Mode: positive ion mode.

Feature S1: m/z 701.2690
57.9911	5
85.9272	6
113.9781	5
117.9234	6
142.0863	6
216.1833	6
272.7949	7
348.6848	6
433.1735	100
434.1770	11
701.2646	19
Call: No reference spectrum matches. Tentative formulas, best first: C38H40F2N4O5P+, score 0.51; C41H39FN4O4P+, score 0.48. The first would be C38H39F2N4O5P as [M+H]+. By mass alone: 142.0863 C7H12NO2+. RT 210 s.

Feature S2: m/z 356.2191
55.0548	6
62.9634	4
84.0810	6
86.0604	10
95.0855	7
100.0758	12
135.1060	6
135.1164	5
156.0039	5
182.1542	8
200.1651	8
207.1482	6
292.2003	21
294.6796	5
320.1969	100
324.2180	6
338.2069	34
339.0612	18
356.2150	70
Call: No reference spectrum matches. Tentative formulas, best first: C17H30N3O5+, score 0.41. Neutral losses: 2 H2O to 320.1969. By mass alone: 135.1164 C10H15+, 100.0758 C5H10NO+, 95.0855 C7H11+, 86.0604 C4H8NO+, 84.0810 C5H10N+. RT 207 s.

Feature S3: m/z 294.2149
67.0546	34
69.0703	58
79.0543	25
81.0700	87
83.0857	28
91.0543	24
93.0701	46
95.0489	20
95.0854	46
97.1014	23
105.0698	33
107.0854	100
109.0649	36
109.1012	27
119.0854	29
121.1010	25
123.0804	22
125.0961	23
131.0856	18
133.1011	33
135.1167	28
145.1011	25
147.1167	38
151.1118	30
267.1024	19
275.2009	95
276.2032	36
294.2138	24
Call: Best ion formula, uncertain: C18H29O3+. The selected precursor is its M+1 isotope peak. Confidence 0.87. RT 255 s.

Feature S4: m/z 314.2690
72.0811	100	C4H10N+
81.0700	5	C6H9+
84.0808	4	C5H10N+
86.0966	12	C5H12N+
95.0857	7	C7H11+
97.1013	7	C7H13+
100.1121	12	C6H14N+
114.1278	86	C7H16N+
182.1538	20	C11H20NO+
200.1645	33	C11H22NO2+
224.2017	8	C14H26NO+ loss of C4H10O2
242.2121	5	C14H28NO2+ loss of C4H8O
253.0853	7
254.0899	31
296.1006	12
314.2705	7	precursor
Call: Best ion formula, uncertain: C18H36NO3+. Confidence 0.88. RT 267 s.

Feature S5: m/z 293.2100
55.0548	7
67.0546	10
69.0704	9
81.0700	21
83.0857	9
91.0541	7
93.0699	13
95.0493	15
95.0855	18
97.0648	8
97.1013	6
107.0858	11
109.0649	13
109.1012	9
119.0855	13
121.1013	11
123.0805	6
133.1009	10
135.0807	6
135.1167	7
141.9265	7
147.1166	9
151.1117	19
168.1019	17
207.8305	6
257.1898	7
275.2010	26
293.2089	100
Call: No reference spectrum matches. No formula scored well. Neutral losses: 2 H2O to 257.1898. By mass alone: 151.1117 C10H15O+, 147.1166 C11H15+, 135.1167 C10H15+, 135.0807 C9H11O+, 133.1009 C10H13+, 123.0805 C8H11O+, 121.1013 C9H13+, 119.0855 C9H11+, 109.1012 C8H13+, 109.0649 C7H9O+, 107.0858 C8H11+, 97.1013 C7H13+, 97.0648 C6H9O+, 95.0855 C7H11+, 95.0493 C6H7O+, 93.0699 C7H9+, 91.0541 C7H7+, 83.0857 C6H11+, 81.0700 C6H9+, 69.0704 C5H9+, 67.0546 C5H7+. Commonly read as 91.0541 (benzyl or tropylium), though other structures fit. RT 307 s.

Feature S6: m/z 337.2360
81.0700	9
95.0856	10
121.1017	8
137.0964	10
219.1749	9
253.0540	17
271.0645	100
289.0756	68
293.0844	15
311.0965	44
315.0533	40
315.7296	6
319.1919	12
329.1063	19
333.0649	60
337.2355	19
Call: Best ion formula, uncertain: C18H34NaO4+. This spectrum alone may not be enough to confirm it. Some main peaks are unassigned, so the spectrum may be mixed. RT 262 s.

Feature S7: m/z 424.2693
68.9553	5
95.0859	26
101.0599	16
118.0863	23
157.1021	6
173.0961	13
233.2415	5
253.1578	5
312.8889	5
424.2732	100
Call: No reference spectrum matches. Tentative formulas, best first: C23H38NO6+, score 0.63. Assuming C23H38NO6+: main product ions: 173.0961 C12H13O+, 157.1021 C12H13+, 118.0863 C5H12NO2+, 101.0599 C5H9O2+, 95.0859 C7H11+. RT 187 s.

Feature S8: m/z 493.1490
84.0809	6
107.0326	6
109.1026	6
117.0852	6
123.0438	11	C7H7O2+
161.0605	7	C10H9O2+
217.9540	7
220.0879	8
239.8041	5
247.0917	13
265.0854	9	C17H13O3+
367.1631	7
369.1112	8
379.0574	7
397.1073	8	C25H17O5+ loss of C2H8O4
411.1221	28	C26H19O5+ loss of CH6O4
429.1346	22	C26H21O6+ loss of CH2O2 + H2O
439.1177	80	C27H19O6+ loss of 3 H2O
440.1235	14
457.1277	100	C27H21O7+ loss of 2 H2O
458.1316	16
475.1403	38	C27H23O8+ loss of H2O
Call: C27H25O9+; most likely C27H24O9 as [M+H]+. No structure assigned. Confidence 0.84. RT 220 s.

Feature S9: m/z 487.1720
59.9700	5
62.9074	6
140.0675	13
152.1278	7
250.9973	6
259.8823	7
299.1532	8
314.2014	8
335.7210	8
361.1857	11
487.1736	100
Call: Best ion formula, uncertain: C27H28NaO7+. This ion alone may not settle the call. RT 218 s.

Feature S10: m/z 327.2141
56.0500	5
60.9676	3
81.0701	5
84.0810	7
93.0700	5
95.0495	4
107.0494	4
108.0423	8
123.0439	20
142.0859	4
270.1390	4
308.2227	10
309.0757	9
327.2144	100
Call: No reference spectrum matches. No formula scored well. By mass alone: 123.0439 C7H7O2+, 107.0494 C7H7O+, 95.0495 C6H7O+, 93.0700 C7H9+, 84.0810 C5H10N+, 81.0701 C6H9+. Commonly read as 84.0810 (lysine or pipecolate immonium), though other structures fit. RT 177 s.

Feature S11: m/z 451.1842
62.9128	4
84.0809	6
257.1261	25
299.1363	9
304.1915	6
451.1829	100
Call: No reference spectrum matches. Tentative formulas, best first: C23H28N2NaO6+, score 0.20. By mass alone: 84.0809 C5H10N+. Commonly read as 84.0809 (lysine or pipecolate immonium), though other structures fit. RT 184 s.

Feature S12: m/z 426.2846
67.0547	9	C5H7+
69.0703	12	C5H9+
70.0656	5	C4H8N+
81.0700	17	C6H9+
83.0857	7	C6H11+
93.0699	10	C7H9+
94.9368	5
95.8804	4
100.0757	10	C5H10NO+
101.0596	15	C5H9O2+
105.0697	5	C8H9+
107.0857	5	C8H11+
109.0655	6	C7H9O+
109.1012	5	C8H13+
116.0706	19	C5H10NO2+
118.0863	11	C5H12NO2+
121.1011	5	C9H13+
145.8360	4
149.0958	12	C10H13O+
163.1114	7	C11H15O+
275.1967	4
284.1849	15	C15H26NO4+
291.1956	15	C18H27O3+
302.1962	4	C15H28NO5+
380.2826	6
408.2744	14	C23H38NO5+ loss of H2O
426.2868	100	precursor
Call: Best ion formula, uncertain: C23H40NO6+. Confidence 0.83. RT 225 s.

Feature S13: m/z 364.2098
58.9927	3
67.0546	4	C5H7+
81.0703	4	C6H9+
125.9621	4
126.8746	3
180.9181	4
181.0836	7	C8H14NaO3+
187.0757	15	C12H11O2+
236.1621	66	C12H23NNaO2+
237.1666	4
248.1248	8
258.9914	3
266.1366	14	C12H21NNaO4+ loss of C6H10O
328.1912	8
346.2013	15
364.2108	100	precursor
Call: Best ion formula, uncertain: C18H31NNaO5+. Confidence 0.88. RT 255 s.

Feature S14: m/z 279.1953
55.0549	14	C4H7+
67.0546	29	C5H7+
69.0701	8	C5H9+
79.0543	10	C6H7+
81.0701	45	C6H9+
83.0856	19	C6H11+
91.0543	10	C7H7+
93.0699	14	C7H9+
95.0856	38	C7H11+
105.0696	13	C8H9+
107.0855	14	C8H11+
109.1014	14	C8H13+
119.0858	9	C9H11+
121.1012	17	C9H13+
123.1171	8	C9H15+
133.1014	18	C10H13+
138.0630	8
139.0757	17	C8H11O2+
144.0808	100
145.1009	19	C11H13+
147.1166	15	C11H15+
149.0963	24	C10H13O+
159.1171	20	C12H15+
163.1120	8	C11H15O+
215.1796	8	C16H23+ loss of CH2O2 + H2O
219.0571	8
261.1856	41	C17H25O2+ loss of H2O
279.1957	39	precursor
Call: Composition C17H27O3+; not identified further. Confidence 0.99. RT 284 s.

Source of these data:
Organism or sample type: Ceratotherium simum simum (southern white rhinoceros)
MS platform: Q Exactive
Method: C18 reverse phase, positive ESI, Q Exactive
Sex: female
Material: feces
Latitude and longitude as deposited: 32.88 N, 117.23 W
Setting: zoo
Health: healthy
Extract: methanol-water (1:1)
Project: SD Zoo - Rhino fecal samples 2019
